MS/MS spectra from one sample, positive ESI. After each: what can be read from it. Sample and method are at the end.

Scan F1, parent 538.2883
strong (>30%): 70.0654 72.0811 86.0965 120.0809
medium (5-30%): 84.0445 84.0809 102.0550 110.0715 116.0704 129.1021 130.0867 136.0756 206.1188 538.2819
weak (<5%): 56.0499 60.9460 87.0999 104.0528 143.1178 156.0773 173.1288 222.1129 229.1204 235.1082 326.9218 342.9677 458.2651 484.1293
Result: Fragments with one fitting formula: 136.0756 C8H10NO+, 130.0867 C6H12NO2+, 120.0809 C8H10N+, 116.0704 C5H10NO2+, 102.0550 C4H8NO2+, 86.0965 C5H12N+, 84.0809 C5H10N+, 84.0445 C4H6NO+, 72.0811 C4H10N+, 70.0654 C4H8N+. Possible markers: 136.0756 (tyrosine immonium), 120.0809 (phenylalanine immonium), 86.0965 (leucine or isoleucine immonium). No formula scored well. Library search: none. Retention time: 2.8 min.

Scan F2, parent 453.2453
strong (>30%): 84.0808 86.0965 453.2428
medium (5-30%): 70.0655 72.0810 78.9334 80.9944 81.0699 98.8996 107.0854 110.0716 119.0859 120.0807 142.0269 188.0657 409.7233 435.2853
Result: Fragments with one fitting formula: 120.0807 C8H10N+, 119.0859 C9H11+, 107.0854 C8H11+, 86.0965 C5H12N+, 84.0808 C5H10N+, 81.0699 C6H9+, 72.0810 C4H10N+, 70.0655 C4H8N+. Possible markers: 120.0807 (phenylalanine immonium), 86.0965 (leucine or isoleucine immonium), 84.0808 (lysine or pipecolate immonium). No formula scored well. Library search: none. Retention time: 3.6 min.

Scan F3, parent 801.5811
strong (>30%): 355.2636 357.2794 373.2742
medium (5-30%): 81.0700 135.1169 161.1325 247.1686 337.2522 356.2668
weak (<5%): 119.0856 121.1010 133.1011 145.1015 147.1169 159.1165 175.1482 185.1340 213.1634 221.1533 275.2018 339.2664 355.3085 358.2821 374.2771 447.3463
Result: Fragments with one fitting formula: 161.1325 C12H17+, 135.1169 C10H15+, 81.0700 C6H9+. No formula scored well. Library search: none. Retention time: 5.1 min.

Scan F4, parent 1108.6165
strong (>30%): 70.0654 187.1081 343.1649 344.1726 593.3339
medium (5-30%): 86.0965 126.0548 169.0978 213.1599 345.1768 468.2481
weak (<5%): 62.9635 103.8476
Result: Fragments with one fitting formula: 86.0965 C5H12N+, 70.0654 C4H8N+. Possible markers: 86.0965 (leucine or isoleucine immonium), 70.0654 (proline immonium). No formula scored well. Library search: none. Retention time: 3.8 min.

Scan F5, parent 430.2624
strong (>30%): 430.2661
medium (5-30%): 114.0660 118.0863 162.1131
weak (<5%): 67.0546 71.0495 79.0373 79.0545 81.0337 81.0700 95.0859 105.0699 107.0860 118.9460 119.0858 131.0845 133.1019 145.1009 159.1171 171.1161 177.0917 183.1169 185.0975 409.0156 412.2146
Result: Fragments with one fitting formula: 171.1161 C13H15+, 162.1131 C7H16NO3+, 159.1171 C12H15+, 145.1009 C11H13+, 133.1019 C10H13+, 119.0858 C9H11+, 118.0863 C5H12NO2+, 114.0660 C4H8N3O+, 107.0860 C8H11+, 105.0699 C8H9+, 95.0859 C7H11+, 81.0700 C6H9+, 81.0337 C5H5O+, 79.0545 C6H7+, 71.0495 C4H7O+, 67.0546 C5H7+. No formula scored well. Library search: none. Retention time: 4.3 min.

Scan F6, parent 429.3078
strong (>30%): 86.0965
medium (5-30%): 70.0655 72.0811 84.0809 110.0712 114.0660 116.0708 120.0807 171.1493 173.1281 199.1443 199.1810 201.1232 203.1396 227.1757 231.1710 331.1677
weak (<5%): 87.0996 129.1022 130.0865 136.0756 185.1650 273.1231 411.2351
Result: Likely formula C21H40N4O5 ([M+H]+, ion C21H41N4O5+). A better scan would help confirm this. Confidence 0.83. Retention time: 3.0 min.
Peak formulas, by exact mass: 231.1710 = C11H23N2O3+ (C10H18N2O2 lost); 227.1757 = C12H23N2O2+; 203.1396 = C9H19N2O3+; 201.1232 = C9H17N2O3+; 199.1810 = C11H23N2O+; 199.1443 = C10H19N2O2+; 185.1650 = C10H21N2O+; 173.1281 = C8H17N2O2+; 171.1493 = C9H19N2O+; 136.0756 = C8H10NO+; 130.0865 = C6H12NO2+; 120.0807 = C8H10N+; 116.0708 = C5H10NO2+; 114.0660 = C4H8N3O+; 110.0712 = C5H8N3+; 86.0965 = C5H12N+; 84.0809 = C5H10N+; 72.0811 = C4H10N+; 70.0655 = C4H8N+

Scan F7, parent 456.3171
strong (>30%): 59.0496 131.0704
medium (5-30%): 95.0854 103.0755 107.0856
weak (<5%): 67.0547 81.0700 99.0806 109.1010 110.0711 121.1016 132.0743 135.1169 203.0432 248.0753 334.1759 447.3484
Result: Likely formula C21H42O9 ([M+NH4]+, ion C21H46NO9+). A better scan would help confirm this. Confidence 0.87. Retention time: 4.3 min.
Chance of each structure for C21H42O9 [M+NH4]+: CC(O)COC(C)COC(C)COC(C)COC(C)COC(C)COC(C)C(=O)O (in silico) (13%); CC(O)COC(C)COC(C)COC(C)COC(C)COC(C)COCCC(=O)O (4%); something else (83%)
Peak formulas, by exact mass: 131.0704 = C6H11O3+; 107.0856 = C8H11+; 103.0755 = C5H11O2+; 95.0854 = C7H11+; 59.0496 = C3H7O+

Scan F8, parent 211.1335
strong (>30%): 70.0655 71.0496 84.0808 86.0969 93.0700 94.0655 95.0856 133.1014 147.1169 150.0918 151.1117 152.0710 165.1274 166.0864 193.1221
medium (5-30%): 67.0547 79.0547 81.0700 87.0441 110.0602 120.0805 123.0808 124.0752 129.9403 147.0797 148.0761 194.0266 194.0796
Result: Mass differences fit H2O to 193.1221, CH2O2 to 165.1274, C2H4O2 to 151.1117, CH2O2 + H2O to 147.1169. Fragments with one fitting formula: 165.1274 C11H17O+, 152.0710 C8H10NO2+, 150.0918 C9H12NO+, 147.1169 C11H15+, 133.1014 C10H13+, 123.0808 C8H11O+, 95.0856 C7H11+, 93.0700 C7H9+, 87.0441 C4H7O2+, 86.0969 C5H12N+, 81.0700 C6H9+, 79.0547 C6H7+, 71.0496 C4H7O+, 67.0547 C5H7+. Possible markers: 86.0969 (leucine or isoleucine immonium). No formula scored well. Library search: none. Retention time: 2.1 min.

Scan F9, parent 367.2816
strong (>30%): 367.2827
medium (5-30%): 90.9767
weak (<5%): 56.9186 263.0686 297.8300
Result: Best ion formula, uncertain: C20H40NaO4+. Another ion of the same compound would help confirm this. Retention time: 5.5 min.

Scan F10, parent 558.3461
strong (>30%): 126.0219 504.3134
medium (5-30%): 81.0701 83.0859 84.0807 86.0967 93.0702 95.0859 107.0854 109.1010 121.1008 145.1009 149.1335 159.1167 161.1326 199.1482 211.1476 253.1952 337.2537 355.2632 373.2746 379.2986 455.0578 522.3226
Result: Likely formula C29H51NO7S ([M+H]+, ion C29H52NO7S+). Confidence 0.75. Retention time: 4.4 min.
Chance of each structure for C29H51NO7S [M+H]+: CC(CCCC(C)C1CCC2C3C(O)CC4CC(O)CCC4(C)C3CC(O)C12C)C(=O)NCCS(=O)(=O)O (29%); CC(CCCC(C)C1CCC2C3C(O)CC4CC(O)CC(O)C4(C)C3CCC12C)C(=O)NCCS(=O)(=O)O (8%); CC(C)C(CS(=O)(=O)O)NC(=O)CCC(C)C1CCC2C3C(O)CC4CC(O)CCC4(C)C3CC(O)C12C (3%); something else (60%)
Peak formulas, by exact mass: 522.3226 = C29H48NO5S+ (2 H2O lost); 504.3134 = C29H46NO4S+ (3 H2O lost); 379.2986 = C27H39O+ (C2H13NO6S lost); 373.2746 = C24H37O3+ (C5H15NO4S lost); 253.1952 = C19H25+; 211.1476 = C16H19+; 199.1482 = C15H19+; 161.1326 = C12H17+; 159.1167 = C12H15+; 149.1335 = C11H17+; 145.1009 = C11H13+; 126.0219 = C2H8NO3S+; 121.1008 = C9H13+; 109.1010 = C8H13+; 107.0854 = C8H11+; 95.0859 = C7H11+; 93.0702 = C7H9+; 86.0967 = C5H12N+; 84.0807 = C5H10N+; 83.0859 = C6H11+; 81.0701 = C6H9+

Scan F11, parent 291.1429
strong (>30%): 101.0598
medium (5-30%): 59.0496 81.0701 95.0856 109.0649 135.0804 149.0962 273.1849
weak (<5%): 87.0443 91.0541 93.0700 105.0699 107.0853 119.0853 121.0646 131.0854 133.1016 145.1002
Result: Formula candidates: C13H23O7+, score 0.57. If right, neutral C13H22O7, [M+H]+. If C13H23O7+: fragment formulas: 149.0962 C10H13O+, 135.0804 C9H11O+, 133.1016 C10H13+, 131.0854 C10H11+, 121.0646 C8H9O+, 119.0853 C9H11+, 109.0649 C7H9O+, 107.0853 C8H11+, 105.0699 C8H9+, 101.0598 C5H9O2+, 95.0856 C7H11+, 93.0700 C7H9+, 91.0541 C7H7+, 87.0443 C4H7O2+, 81.0701 C6H9+, 59.0496 C3H7O+. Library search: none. Retention time: 3.5 min.

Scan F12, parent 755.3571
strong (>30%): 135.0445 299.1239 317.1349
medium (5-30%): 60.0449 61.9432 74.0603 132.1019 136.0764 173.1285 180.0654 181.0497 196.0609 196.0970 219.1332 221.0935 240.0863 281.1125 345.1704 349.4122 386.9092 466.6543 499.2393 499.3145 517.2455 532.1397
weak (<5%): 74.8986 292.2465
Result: Fragments with one fitting formula: 136.0764 C8H10NO+, 132.1019 C6H14NO2+, 74.0603 C3H8NO+, 60.0449 C2H6NO+. No formula scored well. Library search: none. Retention time: 1.5 min.

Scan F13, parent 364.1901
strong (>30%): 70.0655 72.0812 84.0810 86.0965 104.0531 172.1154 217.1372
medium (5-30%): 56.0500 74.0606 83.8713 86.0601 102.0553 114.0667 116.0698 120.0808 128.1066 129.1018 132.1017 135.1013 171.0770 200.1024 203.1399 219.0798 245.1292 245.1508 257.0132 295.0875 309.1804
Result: Best ion formula, uncertain: C15H30N3O5S+. Confidence 0.58. Retention time: 1.3 min.
Chance of each structure for C15H29N3O5S [M+H]+: Met-Thr-Leu, CSCCC(N)C(=O)NC(C(=O)NC(CC(C)C)C(=O)O)C(C)O (7%); Leu-Met-Thr, CSCCC(NC(=O)C(N)CC(C)C)C(=O)NC(C(=O)O)C(C)O (6%); Met-Leu-Thr, CSCCC(N)C(=O)NC(CC(C)C)C(=O)NC(C(=O)O)C(C)O (5%); something else (82%)
Peak formulas, by exact mass: 245.1508 = C11H21N2O4+ (C4H9NOS lost); 245.1292 = C14H17N2O2+ (CH13NO3S lost); 219.0798 = C8H15N2O3S+ (C7H15NO2 lost); 217.1372 = C10H21N2OS+ (C5H9NO4 lost); 203.1399 = C9H19N2O3+ (C6H11NO2S lost); 200.1024 = C8H14N3O3+ (C7H16O2S lost); 172.1154 = C9H18NS+ (C6H12N2O5 lost); 171.0770 = C7H11N2O3+ (C8H19NO2S lost); 135.1013 = C6H15O3+; 132.1017 = C6H14NO2+; 129.1018 = C6H13N2O+; 128.1066 = C7H14NO+; 120.0808 = C8H10N+; 114.0667 = C4H8N3O+; 104.0531 = C4H10NS+; 102.0553 = C4H8NO2+; 86.0965 = C5H12N+; 86.0601 = C4H8NO+; 84.0810 = C5H10N+; 74.0606 = C3H8NO+; 72.0812 = C4H10N+; 70.0655 = C4H8N+; 56.0500 = C3H6N+
